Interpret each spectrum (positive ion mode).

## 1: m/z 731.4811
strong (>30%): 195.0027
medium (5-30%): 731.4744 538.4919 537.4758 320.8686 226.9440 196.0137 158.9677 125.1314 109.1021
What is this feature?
Tentative composition C37H73NaO10P+. Estimated probability 0.57. RT = 31 s

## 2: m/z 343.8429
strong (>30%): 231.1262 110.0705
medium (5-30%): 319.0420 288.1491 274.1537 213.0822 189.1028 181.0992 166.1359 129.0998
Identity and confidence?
No confident formula. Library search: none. RT = 79 s

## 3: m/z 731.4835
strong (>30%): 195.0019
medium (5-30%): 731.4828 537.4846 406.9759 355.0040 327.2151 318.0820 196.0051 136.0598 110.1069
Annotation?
Tentative composition C37H73NaO10P+. RT = 132 s

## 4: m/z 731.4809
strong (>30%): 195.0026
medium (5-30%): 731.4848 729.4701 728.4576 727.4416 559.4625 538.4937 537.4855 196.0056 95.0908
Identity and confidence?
Tentative composition C37H73NaO10P+. RT = 154 s

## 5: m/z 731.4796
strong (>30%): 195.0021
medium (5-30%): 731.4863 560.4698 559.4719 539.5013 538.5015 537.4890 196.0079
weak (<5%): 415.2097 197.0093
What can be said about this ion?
Fragments: 415.2097 C17H36O9P+, 195.0021 C3H9NaO6P+. C37H73NaO10P+; most likely C37H73O10P as [M+Na]+. No structure assigned. Estimated probability 0.74. RT = 183 s

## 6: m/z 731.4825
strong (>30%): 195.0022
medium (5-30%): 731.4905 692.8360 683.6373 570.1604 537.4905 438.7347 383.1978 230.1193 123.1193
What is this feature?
Tentative composition C37H73NaO10P+. RT = 217 s

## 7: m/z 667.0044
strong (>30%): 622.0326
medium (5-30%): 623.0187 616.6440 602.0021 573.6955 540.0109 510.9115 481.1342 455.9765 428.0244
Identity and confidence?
Precursor loses CO2 to 623.0187. No confident formula. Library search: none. RT = 323 s

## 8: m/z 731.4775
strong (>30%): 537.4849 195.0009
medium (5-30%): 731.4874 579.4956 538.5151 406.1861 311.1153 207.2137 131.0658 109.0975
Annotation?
Tentative composition C37H73NaO10P+. RT = 418 s

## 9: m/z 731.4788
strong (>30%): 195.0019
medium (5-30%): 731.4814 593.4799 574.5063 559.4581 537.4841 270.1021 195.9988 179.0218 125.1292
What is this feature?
Tentative composition C37H73NaO10P+. RT = 657 s

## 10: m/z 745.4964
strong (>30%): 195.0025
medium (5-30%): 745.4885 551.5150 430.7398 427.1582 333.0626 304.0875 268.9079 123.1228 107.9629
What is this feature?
Tentative composition C38H75NaO10P+. RT = 687 s

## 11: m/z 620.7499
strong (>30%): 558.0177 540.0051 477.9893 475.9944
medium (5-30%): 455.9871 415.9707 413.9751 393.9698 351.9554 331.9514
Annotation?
Reads as inorganic or metal-containing ion. Estimated probability 0.80. RT = 845 s

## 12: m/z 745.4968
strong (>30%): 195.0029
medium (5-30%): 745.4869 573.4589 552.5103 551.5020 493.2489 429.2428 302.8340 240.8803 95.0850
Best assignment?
Main product ions: 493.2489 C21H43NaO9P+, 195.0029 C3H9NaO6P+. C38H75NaO10P+; most likely C38H75O10P as [M+Na]+. No structure assigned. Class: Glycerophospholipids. Estimated probability 0.71. RT = 895 s

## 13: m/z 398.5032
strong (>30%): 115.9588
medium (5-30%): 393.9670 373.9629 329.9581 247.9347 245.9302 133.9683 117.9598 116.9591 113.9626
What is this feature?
Reads as inorganic or metal-containing ion. Estimated probability 0.80. RT = 1014 s

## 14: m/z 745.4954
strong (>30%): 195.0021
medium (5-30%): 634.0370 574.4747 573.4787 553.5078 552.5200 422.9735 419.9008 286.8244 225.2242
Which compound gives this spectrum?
Tentative composition C38H75NaO10P+. Estimated probability 0.52. RT = 1145 s

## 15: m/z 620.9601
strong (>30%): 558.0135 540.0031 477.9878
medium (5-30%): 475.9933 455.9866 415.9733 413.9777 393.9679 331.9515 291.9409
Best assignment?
Reads as inorganic or metal-containing ion. Estimated probability 0.80. RT = 1173 s

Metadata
Acquired on: maXis
Sample: run type: blank
Project: Cave Bacteria Metabolic Profiling
